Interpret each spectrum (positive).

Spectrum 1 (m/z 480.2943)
145.101 (9, C11H13+), 157.104 (11, C12H13+), 158.081 (13, C7H12NO3+), 159.119 (10, C12H15+), 169.105 (17), 171.115 (10), 183.114 (13), 185.133 (13, C14H17+), 197.131 (15, C15H17+), 199.150 (19, C15H19+), 209.128 (10), 211.150 (31, C16H19+), 213.163 (9, C16H21+), 223.148 (12, C17H19+), 225.130 (13, C16H17O+), 225.164 (18, C17H21+), 227.146 (23, C16H19O+), 235.151 (12, C18H19+), 241.161 (9, C17H21O+), 243.138 (16, C16H19O2+), 253.159 (12, C18H21O+), 267.169 (9), 307.232 (12), 315.213 (9, C24H27+), 317.226 (16, C24H29+), 323.235 (19, C23H31O+), 333.218 (20), 335.237 (58, C24H31O+), 336.237 (9), 351.228 (100), 352.239 (28), 353.244 (24), 369.243 (19, C24H33O3+), 410.265 (32), 428.282 (18), 480.293 (9, C26H42NO7+ (precursor))
Ion C26H42NO7+, likely [M+H]+ of C26H41NO7; structure open. A better scan would help confirm this. Confidence 0.79. Eluted at 4.1 min.

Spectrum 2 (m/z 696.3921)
110.076 (4), 115.086 (5, C5H11N2O+), 116.075 (4), 129.100 (4), 136.080 (5), 141.106 (4), 169.064 (5, C12H9O+), 169.101 (11, C13H13+), 171.113 (4), 187.071 (6, C7H11N2O4+), 199.106 (4), 211.145 (6, C11H19N2O2+), 213.088 (4), 215.144 (4), 219.154 (5), 227.105 (9), 229.155 (100, C11H21N2O3+), 230.123 (5), 230.154 (13, C15H20NO+), 244.105 (5), 272.156 (3), 282.141 (4), 300.143 (6), 300.190 (6), 326.142 (4), 342.131 (5), 343.180 (4), 355.161 (6), 359.153 (5), 379.198 (4), 397.201 (11), 397.245 (18), 398.244 (4), 440.244 (7), 468.231 (8), 696.394 (5, C32H54N7O10+ (precursor))
Ion formula probably C32H54N7O10+. Confidence 0.52. Eluted at 3.4 min.
Structure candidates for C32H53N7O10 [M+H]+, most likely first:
CC(C)CC(NC(=O)C1CCCN1C(=O)C(NC(=O)C1CCCN1C(=O)C(CCC(=O)O)NC(=O)C(C)NC(=O)C(C)N)C(C)C)C(=O)O (10%)
other (90%)

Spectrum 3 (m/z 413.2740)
99.047 (3), 102.057 (2), 120.083 (12), 129.102 (8, C6H13N2O+), 132.103 (8, C6H14NO2+), 155.082 (7, C7H11N2O2+), 157.136 (17), 158.092 (3), 166.051 (2), 169.063 (3), 171.125 (3), 180.091 (3), 181.104 (3), 183.073 (7), 183.150 (100, C10H19N2O+), 184.149 (4), 185.132 (8, C14H17+), 187.107 (3), 191.065 (3), 195.078 (2), 201.129 (3), 203.143 (12, C14H19O+), 211.142 (25), 212.147 (2), 215.139 (3), 226.156 (6, C11H20N3O2+), 229.152 (3), 231.168 (3), 265.163 (2), 268.127 (3), 282.178 (7), 283.176 (3), 311.134 (3), 311.163 (2), 322.132 (4), 396.249 (3)
Ion formula probably C20H37N4O5+. Confidence 0.56. Eluted at 3.1 min.

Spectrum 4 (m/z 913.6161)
133.062 (15, C4H9N2O3+), 309.257 (9), 321.257 (4), 337.254 (9, C24H33O+), 339.265 (14, C19H35N2O3+), 340.269 (5), 355.262 (14), 356.264 (4), 373.272 (9), 374.280 (3), 412.284 (25, C26H38NO3+), 413.285 (8), 414.298 (5), 430.293 (25), 431.299 (6), 432.308 (3), 448.305 (100), 449.308 (27), 450.311 (5), 454.293 (12, C28H40NO4+), 455.297 (5), 464.283 (6), 465.282 (5), 466.289 (8), 467.288 (6), 470.285 (22, C35H36N+), 471.320 (73), 472.323 (20), 473.330 (3), 488.301 (3), 489.329 (49), 490.334 (14), 491.331 (3), 507.343 (37), 508.347 (14), 522.284 (3)
Tentatively CC(CCC(=O)NCC(=O)OC1CCC2(C)C(C1)CC(O)C1C2CC(O)C2(C)C(C(C)CCC(=O)NCC(=O)O)CCC12)C1CCC2C3C(O)CC4CC(O)CCC4(C)C3CC(O)C12C or a related isomer (C52H84N2O11, [M+H]+). Confidence 0.50. Eluted at 4.8 min.
Structure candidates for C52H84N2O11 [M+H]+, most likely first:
CC(CCC(=O)NCC(=O)OC1CCC2(C)C(C1)CC(O)C1C2CC(O)C2(C)C(C(C)CCC(=O)NCC(=O)O)CCC12)C1CCC2C3C(O)CC4CC(O)CCC4(C)C3CC(O)C12C (40%)
CC(CCC(=O)NCC(=O)OC1CC2C(C(O)CC3CC(O)CCC32C)C2CCC(C(C)CCC(=O)C(N)C(=O)O)C12C)C1CCC2C3C(O)CC4CC(O)CCC4(C)C3CC(O)C12C (10%)
other (50%)

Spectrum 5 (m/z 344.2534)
98.090 (5), 110.074 (5), 112.088 (7, C5H10N3+), 120.083 (5), 129.073 (6), 129.102 (12, C6H13N2O+), 132.107 (13), 136.079 (7), 152.107 (5, C9H14NO+), 160.108 (5, C6H14N3O2+), 171.121 (5), 183.104 (8), 184.115 (8, C13H14N+), 184.131 (10), 185.102 (9), 185.167 (100, C10H21N2O+), 186.162 (8), 191.080 (5), 194.118 (9), 197.090 (5), 197.132 (6, C15H17+), 198.123 (6, C9H16N3O2+), 199.187 (21), 200.187 (6), 201.133 (5), 210.066 (5), 213.157 (11), 214.165 (7), 228.169 (5, C11H22N3O2+), 229.152 (18), 230.160 (5), 231.171 (37, C11H23N2O3+), 239.115 (6), 245.185 (14, C12H25N2O3+), 246.191 (5), 254.123 (5)
Ion formula probably C17H34N3O4+. Confidence 0.80. Eluted at 3.1 min.
Structure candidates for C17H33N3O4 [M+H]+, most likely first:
Leu-Val-Ile, CCC(C)C(NC(=O)C(NC(=O)C(N)CC(C)C)C(C)C)C(=O)O (15%)
Ile-Val-Ile, CCC(C)C(N)C(=O)NC(C(=O)NC(C(=O)O)C(C)CC)C(C)C (11%)
Ile-Val-Leu, CCC(C)C(N)C(=O)NC(C(=O)NC(CC(C)C)C(=O)O)C(C)C (9%)
Leu-Val-Leu, CC(C)CC(N)C(=O)NC(C(=O)NC(CC(C)C)C(=O)O)C(C)C (7%)
Val-Ile-Ile, CCC(C)C(NC(=O)C(NC(=O)C(N)C(C)C)C(C)CC)C(=O)O (6%)
other (52%)

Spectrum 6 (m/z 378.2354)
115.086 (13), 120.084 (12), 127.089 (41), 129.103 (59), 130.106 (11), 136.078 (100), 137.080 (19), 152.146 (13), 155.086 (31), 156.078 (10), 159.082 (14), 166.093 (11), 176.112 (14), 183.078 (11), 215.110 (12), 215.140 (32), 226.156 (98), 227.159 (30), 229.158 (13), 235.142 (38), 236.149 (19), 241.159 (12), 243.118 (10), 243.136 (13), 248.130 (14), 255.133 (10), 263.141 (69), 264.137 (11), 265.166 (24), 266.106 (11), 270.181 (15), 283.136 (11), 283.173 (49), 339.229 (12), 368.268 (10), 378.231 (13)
Fragments with one fitting formula: 152.146 C10H18N+, 115.086 C5H11N2O+. No formula scored well. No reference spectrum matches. Eluted at 3.0 min.

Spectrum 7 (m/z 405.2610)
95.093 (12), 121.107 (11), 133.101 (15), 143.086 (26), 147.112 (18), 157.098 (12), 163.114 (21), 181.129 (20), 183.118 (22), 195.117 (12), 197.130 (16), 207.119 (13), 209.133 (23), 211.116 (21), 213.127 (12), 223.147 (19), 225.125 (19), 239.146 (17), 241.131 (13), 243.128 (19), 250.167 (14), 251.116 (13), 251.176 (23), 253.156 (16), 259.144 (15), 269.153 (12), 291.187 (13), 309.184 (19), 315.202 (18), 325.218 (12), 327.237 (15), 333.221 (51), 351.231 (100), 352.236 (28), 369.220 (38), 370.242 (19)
Ion formula C24H37O5+; adduct and structure open. A better scan would help confirm this. Much of the strong signal is not assigned to this ion. Eluted at 3.9 min.

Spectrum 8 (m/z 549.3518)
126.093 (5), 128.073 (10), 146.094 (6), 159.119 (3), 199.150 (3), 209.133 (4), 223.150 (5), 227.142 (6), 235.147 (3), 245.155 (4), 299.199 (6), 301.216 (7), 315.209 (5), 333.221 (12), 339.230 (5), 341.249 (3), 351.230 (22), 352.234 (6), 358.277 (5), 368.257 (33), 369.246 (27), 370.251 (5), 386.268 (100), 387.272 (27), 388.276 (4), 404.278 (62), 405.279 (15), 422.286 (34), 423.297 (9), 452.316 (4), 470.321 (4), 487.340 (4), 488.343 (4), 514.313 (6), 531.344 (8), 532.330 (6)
Tentative formulas, best first: C30H49N2O7+ 0.27. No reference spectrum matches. Eluted at 3.9 min.

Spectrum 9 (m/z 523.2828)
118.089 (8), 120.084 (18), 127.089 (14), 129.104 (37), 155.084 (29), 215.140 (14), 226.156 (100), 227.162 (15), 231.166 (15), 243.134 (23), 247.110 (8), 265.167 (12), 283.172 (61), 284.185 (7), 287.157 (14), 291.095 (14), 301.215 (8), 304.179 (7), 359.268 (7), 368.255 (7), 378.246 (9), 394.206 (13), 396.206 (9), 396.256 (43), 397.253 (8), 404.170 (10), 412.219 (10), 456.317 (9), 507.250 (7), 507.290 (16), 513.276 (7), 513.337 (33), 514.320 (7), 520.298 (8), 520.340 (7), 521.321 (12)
Fragments with one fitting formula: 129.104 C6H13N2O+. Tentative formulas, best first: C27H43N2O6S+ 0.11. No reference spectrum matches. Eluted at 3.9 min.

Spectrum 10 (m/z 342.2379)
98.066 (4), 120.084 (5), 132.103 (3), 181.111 (2), 183.150 (15, C10H19N2O+), 184.071 (3), 185.166 (6, C10H21N2O+), 194.090 (2), 195.118 (2), 199.139 (2), 199.180 (27, C11H23N2O+), 200.184 (2), 203.066 (2), 211.144 (8, C11H19N2O2+), 226.115 (4), 227.109 (3), 227.133 (3), 229.154 (100, C11H21N2O3+), 230.161 (17), 231.166 (8), 245.187 (4), 290.213 (5), 326.236 (2)
Tentatively diprotin A, CCC(C)C(N)C(=O)N1CCCC1C(=O)NC(C(=O)O)C(C)CC or a related isomer (C17H31N3O4, [M+H]+). Confidence 0.56. Eluted at 3.0 min.
Structure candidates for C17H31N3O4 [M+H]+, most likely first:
diprotin A, CCC(C)C(N)C(=O)N1CCCC1C(=O)NC(C(=O)O)C(C)CC (26%)
other (74%)

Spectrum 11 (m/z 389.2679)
105.073 (12), 107.088 (12), 119.088 (14, C9H11+), 121.105 (9), 133.103 (15, C10H13+), 145.102 (23, C11H13+), 147.118 (21, C11H15+), 157.104 (12), 159.119 (14), 161.133 (15, C12H17+), 171.118 (11, C13H15+), 173.133 (14, C13H17+), 175.149 (8, C13H19+), 185.133 (14, C14H17+), 187.113 (8, C13H15O+), 187.150 (10, C14H19+), 189.130 (9, C13H17O+), 199.150 (20, C15H19+), 201.165 (9, C15H21+), 207.138 (16, C13H19O2+), 211.150 (15, C16H19+), 213.164 (32, C16H21+), 215.180 (10, C16H23+), 225.164 (8, C17H21+), 227.181 (13, C17H23+), 229.159 (8, C16H21O+), 241.195 (12, C18H25+), 247.169 (12, C16H23O2+), 259.171 (8, C17H23O2+), 261.185 (10, C17H25O2+), 319.240 (14), 337.251 (26), 353.244 (12), 355.261 (100), 356.265 (18), 371.258 (11, C24H35O3+)
Ion formula C24H37O4+; adduct and structure open. Confidence 1.00. Eluted at 4.4 min.

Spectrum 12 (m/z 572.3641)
110.065 (4), 120.083 (6, C8H10N+), 129.104 (7, C6H13N2O+), 132.105 (6), 133.063 (5), 136.083 (4), 156.106 (4), 172.114 (3), 183.111 (4, C4H15N4O4+), 185.166 (77, C10H21N2O+), 186.165 (4), 187.110 (4, C8H15N2O3+), 197.126 (4), 201.124 (100, C9H17N2O3+), 202.128 (7), 203.105 (4), 213.157 (43), 214.165 (10, C9H20N5O+), 215.104 (10, C9H15N2O4+), 215.140 (5, C10H19N2O3+), 229.121 (22), 229.152 (14), 230.103 (4), 230.122 (4), 230.154 (3), 233.162 (5, C9H21N4O3+), 243.145 (7, C10H19N4O3+), 245.190 (5, C17H25O+), 296.164 (5), 298.186 (3), 328.185 (86), 329.191 (16), 413.263 (7), 441.258 (4), 570.218 (6), 572.363 (4, C27H50N5O8+ (precursor))
Ion C27H50N5O8+, likely [M+H]+ of C27H49N5O8; structure open. Confidence 0.86. Eluted at 3.5 min.

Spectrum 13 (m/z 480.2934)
129.104 (20), 145.102 (21, C11H13+), 155.087 (17, C12H11+), 157.105 (21), 158.086 (33), 159.122 (19), 170.059 (58), 172.075 (100, C11H10NO+), 175.107 (17), 183.119 (22, C14H15+), 185.131 (17, C14H17+), 197.133 (34, C15H17+), 209.135 (46, C16H17+), 211.151 (22, C16H19+), 223.149 (40, C17H19+), 225.116 (19), 227.144 (35, C16H19O+), 235.144 (20), 253.159 (32, C18H21O+), 253.197 (25, C19H25+), 255.170 (17), 269.186 (17), 271.204 (83, C19H27O+), 272.208 (23), 291.179 (46, C14H27O6+), 292.189 (19), 317.224 (40), 333.214 (63), 334.223 (20, C16H32NO6+), 335.237 (61, C24H31O+), 351.231 (62, C24H31O2+), 352.242 (22), 369.240 (25, C24H33O3+), 410.265 (40), 426.268 (19, C26H36NO4+), 444.270 (40)
Ion C26H42NO7+, likely [M+H]+ of C26H41NO7; structure open. A better scan would help confirm this. Confidence 0.80. Eluted at 3.7 min.

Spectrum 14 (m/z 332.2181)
110.074 (9), 120.081 (14, C8H10N+), 121.089 (12), 128.109 (13, C7H14NO+), 129.104 (20, C6H13N2O+), 132.106 (8), 136.081 (9), 156.108 (10), 157.107 (10), 166.066 (10, C12H8N+), 167.124 (8), 169.138 (9), 173.088 (12), 173.131 (100, C8H17N2O2+), 174.129 (17, C12H16N+), 175.125 (8, C11H15N2+), 176.117 (8), 183.120 (9), 183.149 (10, C10H19N2O+), 185.109 (9, C12H13N2+), 187.145 (8, C9H19N2O2+), 191.035 (9), 192.044 (8), 197.120 (10, C11H17O3+), 197.148 (11), 198.124 (11, C9H16N3O2+), 236.143 (13), 240.133 (9), 270.161 (8), 270.185 (8, C13H24N3O3+), 271.166 (8, C13H23N2O4+), 272.134 (13), 284.125 (8), 285.082 (24), 285.156 (8), 287.130 (9)
Ion formula probably C15H30N3O5+. A better scan would help confirm this. Confidence 0.76. Eluted at 2.9 min.
Structure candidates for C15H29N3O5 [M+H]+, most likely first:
Thr-Val-Ile, CCC(C)C(NC(=O)C(NC(=O)C(N)C(C)O)C(C)C)C(=O)O (17%)
Thr-Val-Leu, CC(C)CC(NC(=O)C(NC(=O)C(N)C(C)O)C(C)C)C(=O)O (8%)
Ser-Ile-Ile, CCC(C)C(NC(=O)C(NC(=O)C(N)CO)C(C)CC)C(=O)O (4%)
other (71%)

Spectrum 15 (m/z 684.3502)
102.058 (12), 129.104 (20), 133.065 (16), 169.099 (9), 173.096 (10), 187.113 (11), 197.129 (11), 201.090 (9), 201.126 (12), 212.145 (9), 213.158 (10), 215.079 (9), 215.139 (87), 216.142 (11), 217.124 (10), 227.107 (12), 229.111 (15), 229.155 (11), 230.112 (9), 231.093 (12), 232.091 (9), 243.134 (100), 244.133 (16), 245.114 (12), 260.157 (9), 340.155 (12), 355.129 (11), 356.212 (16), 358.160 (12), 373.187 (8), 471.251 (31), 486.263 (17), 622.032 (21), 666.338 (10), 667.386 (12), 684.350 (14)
Tentative formulas, best first: C36H50N3O10+ 0.12. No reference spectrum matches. Eluted at 3.0 min.

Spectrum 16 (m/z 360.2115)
98.064 (3), 112.089 (3), 116.075 (5), 120.065 (3), 120.083 (4, C8H10N+), 129.102 (11, C6H13N2O+), 130.063 (4), 132.100 (4), 133.059 (4, C4H9N2O3+), 136.080 (9), 140.081 (3), 141.102 (15, C7H13N2O+), 155.120 (6, C8H15N2O+), 156.103 (32, C8H14NO2+), 157.104 (4), 166.083 (6, C4H12N3O4+), 167.090 (4), 168.079 (3), 183.113 (13, C9H15N2O2+), 184.098 (8, C9H14NO3+), 187.113 (5, C13H15O+), 197.121 (4), 200.134 (5), 201.126 (100), 202.128 (14), 209.130 (4, C11H17N2O2+), 212.091 (5), 213.092 (4), 215.138 (7, C10H19N2O3+), 228.137 (3), 229.108 (5, C11H17O5+), 242.059 (3), 244.135 (4), 246.149 (4), 270.099 (4), 338.159 (3)
Ion C16H30N3O6+, likely [M+H]+ of C16H29N3O6; structure open. Confidence 0.71. Eluted at 2.8 min.

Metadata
Source given for the study: animalia
Instrument: maXis
Preparation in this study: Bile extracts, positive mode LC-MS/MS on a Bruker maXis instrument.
Material: bile
Method: positive mode LC-MS/MS, maXis
Dataset: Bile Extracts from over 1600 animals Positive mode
Tags: Bile Acids, Animals, Bile Salts
Repository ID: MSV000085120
